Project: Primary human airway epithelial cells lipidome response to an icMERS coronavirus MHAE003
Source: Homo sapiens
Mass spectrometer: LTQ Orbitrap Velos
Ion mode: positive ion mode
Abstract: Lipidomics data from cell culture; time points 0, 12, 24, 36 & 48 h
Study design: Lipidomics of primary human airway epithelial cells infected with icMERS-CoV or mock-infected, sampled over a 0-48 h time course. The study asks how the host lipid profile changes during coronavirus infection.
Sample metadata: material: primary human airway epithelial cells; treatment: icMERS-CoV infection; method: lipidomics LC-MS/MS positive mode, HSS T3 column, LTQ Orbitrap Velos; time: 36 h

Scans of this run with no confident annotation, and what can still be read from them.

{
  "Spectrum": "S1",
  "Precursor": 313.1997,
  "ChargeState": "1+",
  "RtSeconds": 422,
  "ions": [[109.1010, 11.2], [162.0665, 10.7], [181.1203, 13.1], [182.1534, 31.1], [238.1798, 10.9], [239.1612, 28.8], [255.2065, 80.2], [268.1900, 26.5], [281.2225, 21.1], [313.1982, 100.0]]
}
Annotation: Small ions: 109.1010 C8H13+.

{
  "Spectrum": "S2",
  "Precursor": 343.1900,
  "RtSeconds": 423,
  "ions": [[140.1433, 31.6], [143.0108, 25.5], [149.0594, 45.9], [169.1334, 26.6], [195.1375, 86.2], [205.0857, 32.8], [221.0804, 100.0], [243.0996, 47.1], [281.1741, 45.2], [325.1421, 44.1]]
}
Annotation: Ion formula probably C21H27O4+. A better scan would help confirm this.

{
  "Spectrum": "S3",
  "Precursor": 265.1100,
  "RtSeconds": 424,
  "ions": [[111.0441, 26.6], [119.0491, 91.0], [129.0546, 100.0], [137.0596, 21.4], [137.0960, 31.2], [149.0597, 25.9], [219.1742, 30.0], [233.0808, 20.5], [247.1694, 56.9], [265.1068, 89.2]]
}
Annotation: No annotation.

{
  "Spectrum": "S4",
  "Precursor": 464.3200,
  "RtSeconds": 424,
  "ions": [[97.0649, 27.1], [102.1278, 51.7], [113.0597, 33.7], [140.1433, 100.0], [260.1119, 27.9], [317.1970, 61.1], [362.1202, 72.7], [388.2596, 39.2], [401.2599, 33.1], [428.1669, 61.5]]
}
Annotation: Small ions: 140.1433 C9H18N+, 102.1278 C6H16N+.

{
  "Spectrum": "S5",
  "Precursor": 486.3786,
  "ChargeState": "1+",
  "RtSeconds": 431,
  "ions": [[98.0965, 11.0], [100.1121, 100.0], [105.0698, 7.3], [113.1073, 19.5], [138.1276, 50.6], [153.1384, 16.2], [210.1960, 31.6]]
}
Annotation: Small ions: 153.1384 C9H17N2+, 138.1276 C9H16N+, 113.1073 C6H13N2+, 105.0698 C8H9+, 100.1121 C6H14N+, 98.0965 C6H12N+. Ranked ion formulas (unconfirmed): C28H48N5O2+, score 0.25.

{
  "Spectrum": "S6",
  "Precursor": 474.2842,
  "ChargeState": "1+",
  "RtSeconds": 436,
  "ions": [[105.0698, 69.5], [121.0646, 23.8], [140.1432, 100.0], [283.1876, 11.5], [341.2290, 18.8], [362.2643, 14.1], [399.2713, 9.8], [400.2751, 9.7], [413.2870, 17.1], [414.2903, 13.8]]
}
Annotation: Small ions: 140.1432 C9H18N+, 105.0698 C8H9+.

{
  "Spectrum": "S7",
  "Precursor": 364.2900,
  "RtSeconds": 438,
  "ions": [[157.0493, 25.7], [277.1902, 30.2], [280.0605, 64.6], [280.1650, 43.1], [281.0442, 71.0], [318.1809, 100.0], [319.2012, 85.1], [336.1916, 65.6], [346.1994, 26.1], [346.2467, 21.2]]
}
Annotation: No confident match or formula.

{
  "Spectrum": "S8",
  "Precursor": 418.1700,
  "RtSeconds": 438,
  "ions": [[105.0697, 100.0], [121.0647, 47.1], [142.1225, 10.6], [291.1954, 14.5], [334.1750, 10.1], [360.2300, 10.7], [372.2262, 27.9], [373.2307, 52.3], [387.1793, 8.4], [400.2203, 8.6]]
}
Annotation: Small ions: 105.0697 C8H9+.

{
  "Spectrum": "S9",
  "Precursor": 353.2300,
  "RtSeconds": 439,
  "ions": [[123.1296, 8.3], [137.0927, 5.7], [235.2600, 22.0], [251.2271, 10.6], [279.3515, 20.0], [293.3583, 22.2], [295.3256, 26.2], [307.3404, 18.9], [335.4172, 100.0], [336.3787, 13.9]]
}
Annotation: Ion formula probably C20H33O5+. A better scan would help confirm this. Much of the strong signal is not assigned to this ion.

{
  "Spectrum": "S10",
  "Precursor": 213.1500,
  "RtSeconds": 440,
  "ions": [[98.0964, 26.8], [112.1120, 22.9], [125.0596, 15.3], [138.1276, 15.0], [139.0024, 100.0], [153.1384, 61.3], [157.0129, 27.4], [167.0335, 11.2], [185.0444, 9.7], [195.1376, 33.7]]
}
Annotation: Small ions: 138.1276 C9H16N+.

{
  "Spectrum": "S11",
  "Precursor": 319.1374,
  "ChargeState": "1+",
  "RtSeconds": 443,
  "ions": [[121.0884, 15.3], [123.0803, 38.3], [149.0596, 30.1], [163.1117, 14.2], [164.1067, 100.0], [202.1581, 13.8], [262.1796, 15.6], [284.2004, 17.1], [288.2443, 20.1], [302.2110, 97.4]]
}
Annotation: Ion formula probably C14H23O8+. Another ion of the same compound would help confirm this.

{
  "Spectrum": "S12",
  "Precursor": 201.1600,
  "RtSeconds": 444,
  "ions": [[96.0810, 3.6, "C6H10N+"], [112.0996, 17.5], [114.0915, 11.7, "C6H12NO+ loss of C4H9NO"], [145.1013, 2.1], [154.1227, 4.6, "C9H16NO+ loss of CH5NO"], [155.1180, 3.4, "C8H15N2O+ loss of C2H6O"], [159.1169, 4.2], [170.1414, 3.9], [173.0961, 12.1], [201.1599, 100.0, "C10H21N2O2+ (precursor)"]]
}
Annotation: Ion formula probably C10H21N2O2+. A better scan would help confirm this. (p = 0.70)

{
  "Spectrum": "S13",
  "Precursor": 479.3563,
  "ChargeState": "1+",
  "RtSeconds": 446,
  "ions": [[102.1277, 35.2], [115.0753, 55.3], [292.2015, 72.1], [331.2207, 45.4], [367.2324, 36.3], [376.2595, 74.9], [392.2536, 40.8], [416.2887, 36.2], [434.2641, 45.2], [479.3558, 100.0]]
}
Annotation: Small ions: 102.1277 C6H16N+.

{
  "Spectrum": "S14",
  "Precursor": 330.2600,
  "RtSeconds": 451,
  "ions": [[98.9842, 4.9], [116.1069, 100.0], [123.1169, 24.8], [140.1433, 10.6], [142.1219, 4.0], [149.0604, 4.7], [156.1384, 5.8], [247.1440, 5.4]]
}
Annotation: Small ions: 123.1169 C9H15+.

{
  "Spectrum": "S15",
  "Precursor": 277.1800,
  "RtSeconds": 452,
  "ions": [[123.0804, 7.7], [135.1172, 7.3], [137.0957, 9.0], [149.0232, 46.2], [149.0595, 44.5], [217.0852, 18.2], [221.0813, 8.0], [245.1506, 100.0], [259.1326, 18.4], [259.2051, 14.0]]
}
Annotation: Small ions: 135.1172 C10H15+.
